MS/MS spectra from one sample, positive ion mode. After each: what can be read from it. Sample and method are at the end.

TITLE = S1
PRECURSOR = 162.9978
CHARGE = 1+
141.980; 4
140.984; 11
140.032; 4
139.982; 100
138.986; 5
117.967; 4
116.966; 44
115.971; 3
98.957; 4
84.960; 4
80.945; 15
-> Likely inorganic or metal-containing ion. (p = 0.80). RT 2.4 min.

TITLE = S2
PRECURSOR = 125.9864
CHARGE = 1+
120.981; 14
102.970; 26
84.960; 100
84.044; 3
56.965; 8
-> Probably not a sample metabolite as such: calcium adduct ion, CaC3H4NO2+. (p = 0.65). RT 2.3 min.

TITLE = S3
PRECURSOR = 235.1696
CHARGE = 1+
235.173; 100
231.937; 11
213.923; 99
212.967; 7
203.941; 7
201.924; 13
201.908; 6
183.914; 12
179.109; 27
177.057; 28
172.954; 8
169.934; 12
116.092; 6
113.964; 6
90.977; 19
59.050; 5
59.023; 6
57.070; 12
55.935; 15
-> Low-mass fragments fit 59.050 C3H7O+, 57.070 C4H9+. No formula scored well. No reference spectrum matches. RT 2.4 min.

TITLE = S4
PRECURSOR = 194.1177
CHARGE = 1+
194.118; 100 "C11H16NO2+ precursor"
172.979; 2
172.955; 2
170.975; 2
149.963; 2
136.049; 5
135.044; 54 "C8H7O2+"
131.975; 2
113.965; 3
109.959; 2
107.050; 3 "C7H7O+"
58.066; 15 "C3H8N+"
-> Ion formula C11H16NO2+; adduct and structure open. A better scan would help confirm this. (p = 0.98). RT 2.5 min.

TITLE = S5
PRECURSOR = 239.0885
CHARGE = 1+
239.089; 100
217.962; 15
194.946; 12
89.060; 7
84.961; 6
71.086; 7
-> Ion formula probably C10H16NaO5+. This ion alone may not settle the call. RT 2.4 min.

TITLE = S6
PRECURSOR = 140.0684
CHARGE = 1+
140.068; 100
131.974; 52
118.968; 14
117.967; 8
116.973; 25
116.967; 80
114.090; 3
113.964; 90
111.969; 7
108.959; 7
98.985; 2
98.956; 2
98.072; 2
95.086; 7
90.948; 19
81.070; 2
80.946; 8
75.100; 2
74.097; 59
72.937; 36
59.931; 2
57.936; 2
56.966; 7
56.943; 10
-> Likely inorganic or metal-containing ion. A better scan would help confirm this. (p = 0.78). RT 2.6 min.

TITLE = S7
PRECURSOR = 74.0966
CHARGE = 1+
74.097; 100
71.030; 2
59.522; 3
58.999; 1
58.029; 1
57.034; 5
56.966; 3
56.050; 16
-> Ion formula probably C4H12N+. A better scan would help confirm this. RT 2.4 min.

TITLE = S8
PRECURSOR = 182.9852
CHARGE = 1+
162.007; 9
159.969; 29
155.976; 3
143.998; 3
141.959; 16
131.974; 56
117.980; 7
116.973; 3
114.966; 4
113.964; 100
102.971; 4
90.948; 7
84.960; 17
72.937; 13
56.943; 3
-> Likely inorganic or metal-containing ion. (p = 0.80). RT 2.5 min.

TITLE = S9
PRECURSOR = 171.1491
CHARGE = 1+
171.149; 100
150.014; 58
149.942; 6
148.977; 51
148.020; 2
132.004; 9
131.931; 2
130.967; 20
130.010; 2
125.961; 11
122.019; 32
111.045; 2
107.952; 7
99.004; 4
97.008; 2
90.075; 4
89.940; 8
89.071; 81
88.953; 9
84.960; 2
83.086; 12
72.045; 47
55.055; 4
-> [M+H]+ of C9H18N2O; a weak lead is 3-Cyclohexyl-1,1-dimethylurea, CN(C)C(=O)NC1CCCCC1 or something close to it. RT 2.5 min.

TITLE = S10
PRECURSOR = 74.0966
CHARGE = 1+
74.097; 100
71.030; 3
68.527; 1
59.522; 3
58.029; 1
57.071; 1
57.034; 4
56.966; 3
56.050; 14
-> Ion formula probably C4H12N+. RT 2.6 min.

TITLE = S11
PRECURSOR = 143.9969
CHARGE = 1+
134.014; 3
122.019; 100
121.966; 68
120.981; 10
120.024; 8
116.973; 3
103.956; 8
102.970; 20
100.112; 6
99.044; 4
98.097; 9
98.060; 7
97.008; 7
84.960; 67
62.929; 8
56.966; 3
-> Likely inorganic or metal-containing ion. A better scan would help confirm this. (p = 0.78). RT 2.7 min.

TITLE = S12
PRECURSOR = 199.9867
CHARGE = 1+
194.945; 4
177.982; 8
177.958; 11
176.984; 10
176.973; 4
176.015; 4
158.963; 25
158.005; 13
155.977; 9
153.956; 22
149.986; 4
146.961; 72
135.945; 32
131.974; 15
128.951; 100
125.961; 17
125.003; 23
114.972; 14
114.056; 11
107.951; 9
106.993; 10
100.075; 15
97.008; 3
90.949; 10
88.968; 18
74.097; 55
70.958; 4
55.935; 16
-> Likely inorganic or metal-containing ion. (p = 0.80). RT 2.5 min.

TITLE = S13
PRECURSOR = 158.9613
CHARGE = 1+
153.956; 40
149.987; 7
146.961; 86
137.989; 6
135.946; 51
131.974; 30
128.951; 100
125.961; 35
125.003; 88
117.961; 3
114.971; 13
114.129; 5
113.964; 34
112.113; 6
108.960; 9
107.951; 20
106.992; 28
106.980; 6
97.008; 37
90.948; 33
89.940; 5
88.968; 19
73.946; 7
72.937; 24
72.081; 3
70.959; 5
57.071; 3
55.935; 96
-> Likely inorganic or metal-containing ion. (p = 0.80). RT 2.7 min.

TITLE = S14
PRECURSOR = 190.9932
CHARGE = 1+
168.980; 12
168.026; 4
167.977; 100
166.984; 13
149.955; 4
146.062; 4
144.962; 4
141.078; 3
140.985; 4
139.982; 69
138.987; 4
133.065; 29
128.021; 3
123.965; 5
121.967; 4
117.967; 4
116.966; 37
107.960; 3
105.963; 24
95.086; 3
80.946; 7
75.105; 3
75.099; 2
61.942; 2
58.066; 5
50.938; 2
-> Likely inorganic or metal-containing ion. (p = 0.80). RT 2.4 min.

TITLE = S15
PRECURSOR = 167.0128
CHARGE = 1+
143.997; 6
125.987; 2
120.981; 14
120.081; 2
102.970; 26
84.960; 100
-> Likely inorganic or metal-containing ion. (p = 0.80). RT 2.7 min.

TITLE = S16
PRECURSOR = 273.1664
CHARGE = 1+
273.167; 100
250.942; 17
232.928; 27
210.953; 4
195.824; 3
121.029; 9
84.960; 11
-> Likely inorganic or metal-containing ion. (p = 0.80). RT 2.4 min.

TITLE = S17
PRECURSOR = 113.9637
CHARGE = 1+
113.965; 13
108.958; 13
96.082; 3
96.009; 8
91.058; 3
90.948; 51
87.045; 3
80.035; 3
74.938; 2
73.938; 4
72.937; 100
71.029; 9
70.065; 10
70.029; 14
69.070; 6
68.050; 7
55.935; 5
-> Probably not a sample metabolite as such: iron adduct ion, FeC2H4NO+. (p = 0.97). RT 2.4 min.

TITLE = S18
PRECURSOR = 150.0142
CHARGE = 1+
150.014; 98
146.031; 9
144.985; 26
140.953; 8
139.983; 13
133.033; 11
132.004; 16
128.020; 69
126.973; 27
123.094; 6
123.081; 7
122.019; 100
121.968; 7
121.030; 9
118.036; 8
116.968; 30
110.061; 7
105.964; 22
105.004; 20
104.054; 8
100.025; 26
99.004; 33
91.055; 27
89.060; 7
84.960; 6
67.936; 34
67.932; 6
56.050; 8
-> Mass differences fit H2O to 132.004, CO to 122.019. No formula scored well. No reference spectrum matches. RT 2.6 min.

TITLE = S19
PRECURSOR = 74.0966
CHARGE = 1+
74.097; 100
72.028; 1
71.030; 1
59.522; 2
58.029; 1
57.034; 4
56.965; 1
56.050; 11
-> Ion formula probably C4H12N+. A better scan would help confirm this. RT 2.8 min.

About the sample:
Mass spectrometer: Q-Exactive
Study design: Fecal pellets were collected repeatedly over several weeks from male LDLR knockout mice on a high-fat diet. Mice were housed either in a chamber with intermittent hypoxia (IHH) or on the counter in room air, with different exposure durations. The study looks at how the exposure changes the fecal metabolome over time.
Run type: blank
Study: Mouse Fecal Metabolites
Accession: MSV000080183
